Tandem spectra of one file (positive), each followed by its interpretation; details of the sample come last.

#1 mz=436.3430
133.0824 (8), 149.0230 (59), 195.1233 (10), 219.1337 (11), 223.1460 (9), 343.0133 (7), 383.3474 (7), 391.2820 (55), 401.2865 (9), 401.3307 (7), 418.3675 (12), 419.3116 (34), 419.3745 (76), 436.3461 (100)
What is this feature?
Unassigned. RT = 3.7 min

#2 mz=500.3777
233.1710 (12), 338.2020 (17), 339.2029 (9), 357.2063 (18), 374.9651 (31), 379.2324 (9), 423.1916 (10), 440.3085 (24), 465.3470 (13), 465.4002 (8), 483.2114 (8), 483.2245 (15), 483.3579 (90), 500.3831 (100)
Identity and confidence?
Best ion formula, uncertain: C24H54NO9+. The call may need more than this one scan. RT = 3.3 min

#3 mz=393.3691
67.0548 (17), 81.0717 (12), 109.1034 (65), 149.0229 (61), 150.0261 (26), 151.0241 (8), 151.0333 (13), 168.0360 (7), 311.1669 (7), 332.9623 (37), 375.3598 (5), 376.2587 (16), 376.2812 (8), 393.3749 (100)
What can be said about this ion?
By mass alone: 67.0548 C5H7+. RT = 4.7 min

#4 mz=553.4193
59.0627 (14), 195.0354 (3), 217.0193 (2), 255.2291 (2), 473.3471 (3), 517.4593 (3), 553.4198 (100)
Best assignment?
Best ion formula, uncertain: C31H57N2O6+. This ion alone may not settle the call. RT = 3.9 min

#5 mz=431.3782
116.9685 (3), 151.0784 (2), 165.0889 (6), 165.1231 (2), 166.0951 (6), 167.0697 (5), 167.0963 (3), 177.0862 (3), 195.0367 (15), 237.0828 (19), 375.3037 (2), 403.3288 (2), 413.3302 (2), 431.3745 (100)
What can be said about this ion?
By mass alone: 165.1231 C6H17N2O3+. RT = 5.6 min

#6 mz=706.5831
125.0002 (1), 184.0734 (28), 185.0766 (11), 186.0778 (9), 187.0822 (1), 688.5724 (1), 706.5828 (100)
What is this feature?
Tentative formulas, best first: C38H81N3O6P+, score 0.45. RT = 6.0 min

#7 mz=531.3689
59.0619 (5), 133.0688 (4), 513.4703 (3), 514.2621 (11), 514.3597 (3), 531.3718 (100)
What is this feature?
Best ion formula, uncertain: C31H52N2O3P+. This ion alone may not settle the call. RT = 4.8 min

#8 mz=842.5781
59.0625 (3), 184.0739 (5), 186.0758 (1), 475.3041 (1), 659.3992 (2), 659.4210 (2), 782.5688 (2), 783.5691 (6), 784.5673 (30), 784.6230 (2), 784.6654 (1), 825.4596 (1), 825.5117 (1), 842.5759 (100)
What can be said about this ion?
Best ion formula, uncertain: C50H76N5O6+. This ion alone may not settle the call. RT = 5.9 min.
Annotated peaks: 659.4210 C39H55N4O5+; 784.5673 C49H74N3O5+; 842.5759 precursor

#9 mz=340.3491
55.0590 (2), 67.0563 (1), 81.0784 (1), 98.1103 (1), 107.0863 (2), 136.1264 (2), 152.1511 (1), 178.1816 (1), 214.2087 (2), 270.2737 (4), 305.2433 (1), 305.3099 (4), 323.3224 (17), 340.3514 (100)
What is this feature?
Losses from the precursor: NH3 to 323.3224. By mass alone: 107.0863 C8H11+. RT = 4.6 min

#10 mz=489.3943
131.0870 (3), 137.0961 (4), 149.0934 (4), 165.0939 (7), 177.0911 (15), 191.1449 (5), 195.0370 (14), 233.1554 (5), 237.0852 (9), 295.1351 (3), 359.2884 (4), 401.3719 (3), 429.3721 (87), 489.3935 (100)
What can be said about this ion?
Ion formula C31H53O4+; adduct and structure open. This scan alone may not settle the call. RT = 5.8 min.
Annotated peaks: 137.0961 C9H13O+; 177.0911 C11H13O2+; 233.1554 C15H21O2+; 429.3721 C29H49O2+; 489.3935 precursor

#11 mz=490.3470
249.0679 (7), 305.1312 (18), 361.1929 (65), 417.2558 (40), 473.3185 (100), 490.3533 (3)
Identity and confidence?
Best ion formula, uncertain: C29H49NO3P+. Likely class: Benzene and substituted derivatives. RT = 4.8 min.
Annotated peaks: 249.0679 C13H14O3P+; 305.1312 C17H22O3P+; 361.1929 C21H30O3P+; 417.2558 C25H38O3P+; 473.3185 C29H46O3P+
Possible structures for C29H45O3P [M+NH4]+ (probability): bis(2,4-ditert-butylphenyl) methyl phosphite, COP(Oc1ccc(C(C)(C)C)cc1C(C)(C)C)Oc1ccc(C(C)(C)C)cc1C(C)(C)C (0.30); CC(C)(C)c1ccc(OP(C)(=O)Oc2ccc(C(C)(C)C)cc2C(C)(C)C)c(C(C)(C)C)c1 (0.11); none of these (0.59)

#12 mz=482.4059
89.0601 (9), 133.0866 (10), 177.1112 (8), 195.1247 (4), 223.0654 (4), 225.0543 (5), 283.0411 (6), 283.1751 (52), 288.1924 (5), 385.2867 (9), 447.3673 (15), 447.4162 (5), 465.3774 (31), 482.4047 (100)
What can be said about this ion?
C25H56NO7+; most likely C25H52O7 as [M+NH4]+. No structure assigned. Likely class: Organooxygen compounds. RT = 5.2 min.
Annotated peaks: 283.1751 C12H27O7+; 447.3673 C25H51O6+; 465.3774 C25H53O7+; 482.4047 precursor
Possible structures for C25H52O7 [M+NH4]+ (probability): CCCCCCCCCCCCCOCCOCCOCCOCCOCCOCCO (0.19); CCCCCCCCCCCC(C)OCCOCCOCCOCCOCCOCCO (in silico) (0.10); none of these (0.71)

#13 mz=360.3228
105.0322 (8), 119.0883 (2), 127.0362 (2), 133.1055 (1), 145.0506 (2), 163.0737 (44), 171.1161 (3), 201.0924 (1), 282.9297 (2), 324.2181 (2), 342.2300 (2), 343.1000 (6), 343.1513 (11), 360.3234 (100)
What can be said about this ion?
Best ion formula, uncertain: C22H43NNaO+. This ion alone may not settle the call. RT = 5.1 min

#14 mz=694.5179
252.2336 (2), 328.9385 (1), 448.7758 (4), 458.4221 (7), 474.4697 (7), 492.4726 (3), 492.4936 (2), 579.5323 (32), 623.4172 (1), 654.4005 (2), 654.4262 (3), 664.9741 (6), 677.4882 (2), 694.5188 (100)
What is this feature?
Tentatively the lipid HexCer 32:1;O2 (C38H73NO8, [M+Na]+). This scan alone may not settle the call. RT = 5.2 min.
Annotated peaks: 252.2336 C16H30NO+; 458.4221 C27H56NO4+; 474.4697 C32H60NO+; 492.4726 C30H63NNaO2+; 694.5188 precursor

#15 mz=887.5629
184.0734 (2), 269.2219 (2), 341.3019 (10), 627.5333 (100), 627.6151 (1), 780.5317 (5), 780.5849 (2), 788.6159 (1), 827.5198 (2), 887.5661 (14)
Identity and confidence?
Tentatively the lipid PI 38:4 (C47H83O13P, [M+H]+). RT = 5.9 min.
Annotated peaks: 627.5333 C41H71O4+; 887.5661 precursor

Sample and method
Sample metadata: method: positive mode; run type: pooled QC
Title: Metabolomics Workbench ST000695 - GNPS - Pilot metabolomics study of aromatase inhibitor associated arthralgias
